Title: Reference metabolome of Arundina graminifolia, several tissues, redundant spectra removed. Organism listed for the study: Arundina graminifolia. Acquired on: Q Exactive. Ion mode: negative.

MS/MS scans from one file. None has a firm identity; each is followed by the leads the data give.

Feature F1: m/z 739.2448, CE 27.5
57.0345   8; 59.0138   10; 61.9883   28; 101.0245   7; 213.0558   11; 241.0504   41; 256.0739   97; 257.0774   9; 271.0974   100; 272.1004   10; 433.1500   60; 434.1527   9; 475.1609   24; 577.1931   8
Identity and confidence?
Ion formula probably C34H43O18-.
Fragment ions: 57.0345: C3H5O-; 59.0138: C2H3O2-; 101.0245: C4H5O3-; 213.0558: C13H9O3-; 241.0504: C14H9O4-; 256.0739: C15H12O4-•; 271.0974: C16H15O4-; 475.1609: C24H27O10-; 577.1931: C28H33O13- loss of C6H10O5

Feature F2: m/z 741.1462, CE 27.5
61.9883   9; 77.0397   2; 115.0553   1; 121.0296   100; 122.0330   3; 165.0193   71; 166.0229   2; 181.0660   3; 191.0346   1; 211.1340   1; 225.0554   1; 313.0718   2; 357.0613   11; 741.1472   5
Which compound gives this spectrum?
[M-H]- of C38H30O16; best candidate, uncertain: O=C(O)c1ccc(C(=O)OCCOC(=O)c2ccc(C(=O)OCCOC(=O)c3ccc(C(=O)OCCOC(=O)c4ccc(C(=O)O)cc4)cc3)cc2)cc1.
Candidates for C38H30O16 [M-H]-, with the chance of each: 0.56 O=C(O)c1ccc(C(=O)OCCOC(=O)c2ccc(C(=O)OCCOC(=O)c3ccc(C(=O)OCCOC(=O)c4ccc(C(=O)O)cc4)cc3)cc2)cc1; 0.03 O=C(O)c1cccc(C(=O)OCCOC(=O)c2cccc(C(=O)OCCOC(=O)c3cccc(C(=O)OCCOC(=O)c4cccc(C(=O)O)c4)c3)c2)c1 (in silico); 0.41 something else
Fragment ions: 121.0296: C7H5O2-; 165.0193: C8H5O4-; 741.1472: precursor

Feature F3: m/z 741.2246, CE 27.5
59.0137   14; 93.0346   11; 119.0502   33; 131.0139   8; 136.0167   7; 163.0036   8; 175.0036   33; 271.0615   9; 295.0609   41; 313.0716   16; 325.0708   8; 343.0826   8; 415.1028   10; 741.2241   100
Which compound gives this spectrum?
Likely formula C33H42O19 ([M-H]-, ion C33H41O19-). Likely class: Flavonoids.
Fragment ions: 59.0137: C2H3O2-; 93.0346: C6H5O-; 119.0502: C8H7O-; 136.0167: C7H4O3-•; 271.0615: C15H11O5-; 313.0716: C17H13O6-; 343.0826: C18H15O7-; 741.2241: precursor

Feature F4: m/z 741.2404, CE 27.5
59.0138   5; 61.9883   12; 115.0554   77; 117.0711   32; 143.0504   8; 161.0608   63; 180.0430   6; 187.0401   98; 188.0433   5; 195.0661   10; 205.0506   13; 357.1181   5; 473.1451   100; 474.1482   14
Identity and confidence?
Ion formula probably C37H41O16-.
Fragment ions: 59.0138: C2H3O2-; 115.0554: C9H7-; 117.0711: C9H9-; 143.0504: C10H7O-; 161.0608: C10H9O2-; 187.0401: C11H7O3-; 195.0661: C10H11O4-; 205.0506: C11H9O4-; 473.1451: C24H25O10-

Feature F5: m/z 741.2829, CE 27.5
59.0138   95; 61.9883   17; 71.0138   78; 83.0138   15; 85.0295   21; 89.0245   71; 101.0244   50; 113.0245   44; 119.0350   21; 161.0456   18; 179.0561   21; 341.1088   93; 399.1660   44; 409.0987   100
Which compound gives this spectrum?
Ion formula probably C31H49O20-.
Fragment ions: 59.0138: C2H3O2-; 71.0138: C3H3O2-; 83.0138: C4H3O2-; 85.0295: C4H5O2-; 89.0245: C3H5O3-; 101.0244: C4H5O3-; 113.0245: C5H5O3-; 119.0350: C4H7O4-; 161.0456: C6H9O5-; 179.0561: C6H11O6-; 341.1088: C12H21O11-; 399.1660: C19H27O9-; 409.0987: C15H21O13-

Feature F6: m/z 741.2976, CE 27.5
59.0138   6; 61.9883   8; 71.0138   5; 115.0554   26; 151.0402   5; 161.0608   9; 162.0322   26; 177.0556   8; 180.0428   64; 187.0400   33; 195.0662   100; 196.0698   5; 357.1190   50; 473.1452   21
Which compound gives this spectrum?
Ion formula probably C35H49O17-.
Fragment ions: 59.0138: C2H3O2-; 71.0138: C3H3O2-; 115.0554: C9H7-; 151.0402: C8H7O3-; 161.0608: C10H9O2-; 162.0322: C9H6O3-•; 177.0556: C10H9O3-; 180.0428: C9H8O4-•; 187.0400: C11H7O3-; 195.0662: C10H11O4-; 357.1190: C16H21O9-; 473.1452: C24H25O10-

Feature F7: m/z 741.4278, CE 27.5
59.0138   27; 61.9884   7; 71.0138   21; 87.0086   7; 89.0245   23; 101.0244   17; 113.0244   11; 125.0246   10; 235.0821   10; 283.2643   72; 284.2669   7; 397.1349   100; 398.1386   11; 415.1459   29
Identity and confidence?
Small ions: 125.0246 C6H5O3-, 113.0244 C5H5O3-, 101.0244 C4H5O3-, 89.0245 C3H5O3-, 87.0086 C3H3O3-, 71.0138 C3H3O2-, 59.0138 C2H3O2-. No formula scored well. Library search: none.

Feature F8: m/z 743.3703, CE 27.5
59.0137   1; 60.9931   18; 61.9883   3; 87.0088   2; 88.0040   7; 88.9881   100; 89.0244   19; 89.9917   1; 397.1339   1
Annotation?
Small ions: 89.0244 C3H5O3-. Tentative formulas, best first: C46H51N2O7-, score 0.40. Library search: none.

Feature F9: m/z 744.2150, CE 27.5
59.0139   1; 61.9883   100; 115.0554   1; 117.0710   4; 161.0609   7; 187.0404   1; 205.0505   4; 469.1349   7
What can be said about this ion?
Tentative formulas, best first: C35H38NO17-, score 0.89. If C35H38NO17-: assigned ions: 469.1349 C21H25O12-, 161.0609 C10H9O2-. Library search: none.

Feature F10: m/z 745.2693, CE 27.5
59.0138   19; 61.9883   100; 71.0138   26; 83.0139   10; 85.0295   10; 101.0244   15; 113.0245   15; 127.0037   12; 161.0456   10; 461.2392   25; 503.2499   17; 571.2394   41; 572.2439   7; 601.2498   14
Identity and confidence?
Small ions: 127.0037 C5H3O4-, 113.0245 C5H5O3-, 101.0244 C4H5O3-, 85.0295 C4H5O2-, 83.0139 C4H3O2-, 71.0138 C3H3O2-, 59.0138 C2H3O2-. No formula scored well. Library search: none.

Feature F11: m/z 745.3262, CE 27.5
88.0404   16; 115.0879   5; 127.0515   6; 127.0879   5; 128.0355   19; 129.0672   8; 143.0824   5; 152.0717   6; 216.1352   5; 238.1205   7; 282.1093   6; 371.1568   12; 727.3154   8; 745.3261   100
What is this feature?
Small ions: 152.0717 C8H10NO2-, 129.0672 C5H9N2O2-, 128.0355 C5H6NO3-, 127.0879 C6H11N2O-, 127.0515 C5H7N2O2-, 115.0879 C5H11N2O-, 88.0404 C3H6NO2-. No formula scored well. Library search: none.

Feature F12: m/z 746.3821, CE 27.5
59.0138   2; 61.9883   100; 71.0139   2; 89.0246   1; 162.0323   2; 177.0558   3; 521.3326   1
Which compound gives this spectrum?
Tentative formulas, best first: C32H60NO18-, score 0.85; C45H52N3O7-, score 0.13. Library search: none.

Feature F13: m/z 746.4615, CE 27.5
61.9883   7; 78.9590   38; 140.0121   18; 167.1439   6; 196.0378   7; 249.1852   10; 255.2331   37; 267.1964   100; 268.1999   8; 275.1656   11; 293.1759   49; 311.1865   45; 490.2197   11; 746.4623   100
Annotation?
Ion formula probably C38H69NO11P-.
Fragment ions: 78.9590: O3P-; 140.0121: C2H7NO4P-; 167.1439: C11H19O-; 196.0378: C5H11NO5P-; 255.2331: C16H31O2-; 267.1964: C16H27O3-; 275.1656: C17H23O3-; 293.1759: C17H25O4-; 311.1865: C17H27O5-; 746.4623: precursor

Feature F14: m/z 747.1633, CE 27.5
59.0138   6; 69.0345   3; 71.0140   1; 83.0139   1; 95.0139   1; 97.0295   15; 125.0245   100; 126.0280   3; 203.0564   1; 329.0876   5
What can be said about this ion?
Small ions: 125.0245 C6H5O3-, 97.0295 C5H5O2-, 59.0138 C2H3O2-. No formula scored well. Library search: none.

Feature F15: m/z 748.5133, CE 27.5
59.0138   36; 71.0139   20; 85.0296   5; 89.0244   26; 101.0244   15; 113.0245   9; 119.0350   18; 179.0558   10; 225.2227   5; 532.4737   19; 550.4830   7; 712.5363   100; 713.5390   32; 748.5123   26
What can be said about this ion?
Ion formula C40H75ClNO9-; adduct and structure open. Likely class: Sphingolipids.
Fragment ions: 59.0138: C2H3O2-; 71.0139: C3H3O2-; 85.0296: C4H5O2-; 89.0244: C3H5O3-; 101.0244: C4H5O3-; 113.0245: C5H5O3-; 119.0350: C4H7O4-; 179.0558: C6H11O6-; 225.2227: C15H29O-; 532.4737: C34H62NO3-; 748.5123: precursor

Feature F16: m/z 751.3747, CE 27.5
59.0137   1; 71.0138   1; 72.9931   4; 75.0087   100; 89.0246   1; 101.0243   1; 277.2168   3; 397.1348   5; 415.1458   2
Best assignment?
Small ions: 75.0087 C2H3O3-. Tentative formulas, best first: C40H55N4O8S-, score 0.16. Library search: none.

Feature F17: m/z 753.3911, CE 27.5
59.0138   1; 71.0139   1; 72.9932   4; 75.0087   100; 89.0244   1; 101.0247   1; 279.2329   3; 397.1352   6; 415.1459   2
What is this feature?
Tentative formulas, best first: C35H61O17-, score 0.82; C48H53N2O6-, score 0.15. If C35H61O17-: fragment formulas: 397.1352 C15H25O12-, 75.0087 C2H3O3-. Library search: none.

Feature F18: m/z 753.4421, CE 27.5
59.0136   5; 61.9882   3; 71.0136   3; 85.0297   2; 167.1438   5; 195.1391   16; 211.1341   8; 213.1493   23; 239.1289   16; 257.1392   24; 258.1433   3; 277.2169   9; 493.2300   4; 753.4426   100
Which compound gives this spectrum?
Small ions: 85.0297 C4H5O2-, 71.0136 C3H3O2-, 59.0136 C2H3O2-. No formula scored well. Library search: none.

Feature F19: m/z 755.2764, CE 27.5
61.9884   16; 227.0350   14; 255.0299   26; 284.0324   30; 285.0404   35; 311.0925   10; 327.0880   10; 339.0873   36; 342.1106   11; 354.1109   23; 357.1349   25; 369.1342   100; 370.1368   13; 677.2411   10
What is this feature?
Ion formula probably C35H47O18-.
Fragment ions: 227.0350: C13H7O4-; 284.0324: C15H8O6-•; 285.0404: C15H9O6-; 311.0925: C18H15O5-; 327.0880: C18H15O6-; 339.0873: C19H15O6-; 354.1109: C20H18O6-•; 357.1349: C20H21O6-; 369.1342: C21H21O6-

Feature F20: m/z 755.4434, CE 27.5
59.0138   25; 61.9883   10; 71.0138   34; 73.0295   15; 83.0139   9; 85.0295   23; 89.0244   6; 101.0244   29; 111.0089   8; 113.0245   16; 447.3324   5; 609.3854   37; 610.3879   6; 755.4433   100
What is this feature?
Precursor loses C6H10O4 to 609.3854. Small ions: 113.0245 C5H5O3-, 111.0089 C5H3O3-, 101.0244 C4H5O3-, 89.0244 C3H5O3-, 85.0295 C4H5O2-, 83.0139 C4H3O2-, 73.0295 C3H5O2-, 71.0138 C3H3O2-, 59.0138 C2H3O2-. No formula scored well. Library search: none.

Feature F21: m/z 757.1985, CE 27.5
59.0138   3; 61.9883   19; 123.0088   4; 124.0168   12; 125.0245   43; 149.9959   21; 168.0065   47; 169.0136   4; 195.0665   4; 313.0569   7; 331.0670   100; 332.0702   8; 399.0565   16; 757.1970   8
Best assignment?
Ion formula probably C36H37O18-.
Fragment ions: 124.0168: C6H4O3-•; 125.0245: C6H5O3-; 168.0065: C7H4O5-•; 195.0665: C10H11O4-; 313.0569: C13H13O9-; 331.0670: C13H15O10-; 757.1970: precursor

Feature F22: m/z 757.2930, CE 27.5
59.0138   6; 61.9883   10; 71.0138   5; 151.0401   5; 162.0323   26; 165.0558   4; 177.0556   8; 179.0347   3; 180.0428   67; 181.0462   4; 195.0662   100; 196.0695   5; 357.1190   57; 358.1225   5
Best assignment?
Ion formula probably C35H49O18-.
Fragment ions: 59.0138: C2H3O2-; 71.0138: C3H3O2-; 151.0401: C8H7O3-; 162.0323: C9H6O3-•; 165.0558: C9H9O3-; 177.0556: C10H9O3-; 180.0428: C9H8O4-•; 195.0662: C10H11O4-; 357.1190: C16H21O9-

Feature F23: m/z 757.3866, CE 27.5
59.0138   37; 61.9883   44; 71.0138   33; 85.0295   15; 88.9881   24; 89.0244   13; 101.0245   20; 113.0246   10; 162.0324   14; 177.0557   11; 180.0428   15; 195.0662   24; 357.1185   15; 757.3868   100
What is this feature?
Ion formula C34H61O18-; adduct and structure open.
Fragment ions: 59.0138: C2H3O2-; 71.0138: C3H3O2-; 85.0295: C4H5O2-; 88.9881: C2HO4-; 89.0244: C3H5O3-; 101.0245: C4H5O3-; 113.0246: C5H5O3-; 162.0324: C9H6O3-•; 177.0557: C10H9O3-; 180.0428: C9H8O4-•; 195.0662: C10H11O4-; 757.3868: precursor

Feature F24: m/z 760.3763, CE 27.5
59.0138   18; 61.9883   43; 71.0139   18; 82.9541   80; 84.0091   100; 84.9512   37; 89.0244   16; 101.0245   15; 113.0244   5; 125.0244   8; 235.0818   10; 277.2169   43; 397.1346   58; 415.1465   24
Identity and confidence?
Small ions: 125.0244 C6H5O3-, 113.0244 C5H5O3-, 101.0245 C4H5O3-, 89.0244 C3H5O3-, 84.0091 C3H2NO2-, 71.0139 C3H3O2-, 59.0138 C2H3O2-. No formula scored well. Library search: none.

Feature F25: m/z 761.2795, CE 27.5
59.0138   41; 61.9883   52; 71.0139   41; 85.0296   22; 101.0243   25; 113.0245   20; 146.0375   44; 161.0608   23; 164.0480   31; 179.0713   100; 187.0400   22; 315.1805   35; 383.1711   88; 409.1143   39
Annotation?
Small ions: 113.0245 C5H5O3-, 101.0243 C4H5O3-, 85.0296 C4H5O2-, 71.0139 C3H3O2-, 59.0138 C2H3O2-. No formula scored well. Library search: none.

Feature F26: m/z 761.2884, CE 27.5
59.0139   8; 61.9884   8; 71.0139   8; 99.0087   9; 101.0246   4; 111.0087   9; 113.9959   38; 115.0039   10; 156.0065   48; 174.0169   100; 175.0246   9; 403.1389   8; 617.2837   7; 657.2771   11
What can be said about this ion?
Ion formula probably C34H49O19-.
Fragment ions: 59.0139: C2H3O2-; 71.0139: C3H3O2-; 99.0087: C4H3O3-; 101.0246: C4H5O3-; 111.0087: C5H3O3-; 113.9959: C4H2O4-•; 115.0039: C4H3O4-; 156.0065: C6H4O5-•; 174.0169: C6H6O6-•; 175.0246: C6H7O6-; 617.2837: C29H45O14- loss of C5H4O5; 657.2771: C31H45O15- loss of C3H4O4

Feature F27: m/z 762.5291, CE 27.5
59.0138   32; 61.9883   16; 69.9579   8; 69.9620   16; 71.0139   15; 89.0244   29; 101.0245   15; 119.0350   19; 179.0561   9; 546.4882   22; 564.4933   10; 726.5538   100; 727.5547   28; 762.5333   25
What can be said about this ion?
Precursor loses HCl to 726.5538. Small ions: 101.0245 C4H5O3-, 89.0244 C3H5O3-, 71.0139 C3H3O2-, 59.0138 C2H3O2-. No formula scored well. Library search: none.

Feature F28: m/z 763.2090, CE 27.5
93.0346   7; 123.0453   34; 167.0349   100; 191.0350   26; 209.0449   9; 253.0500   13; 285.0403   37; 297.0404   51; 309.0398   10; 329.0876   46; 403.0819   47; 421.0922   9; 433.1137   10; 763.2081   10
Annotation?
Likely formula C35H40O19 ([M-H]-, ion C35H39O19-).
Fragment ions: 93.0346: C6H5O-; 123.0453: C7H7O2-; 167.0349: C8H7O4-; 191.0350: C10H7O4-; 285.0403: C15H9O6-; 297.0404: C16H9O6-; 763.2081: precursor

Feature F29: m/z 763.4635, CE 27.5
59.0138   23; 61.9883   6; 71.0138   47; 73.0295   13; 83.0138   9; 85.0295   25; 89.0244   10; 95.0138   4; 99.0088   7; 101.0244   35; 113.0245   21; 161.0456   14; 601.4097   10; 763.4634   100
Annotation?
Ion formula probably C42H67O12-.
Fragment ions: 59.0138: C2H3O2-; 71.0138: C3H3O2-; 73.0295: C3H5O2-; 83.0138: C4H3O2-; 85.0295: C4H5O2-; 89.0244: C3H5O3-; 95.0138: C5H3O2-; 99.0088: C4H3O3-; 101.0244: C4H5O3-; 113.0245: C5H5O3-; 161.0456: C6H9O5-; 763.4634: precursor
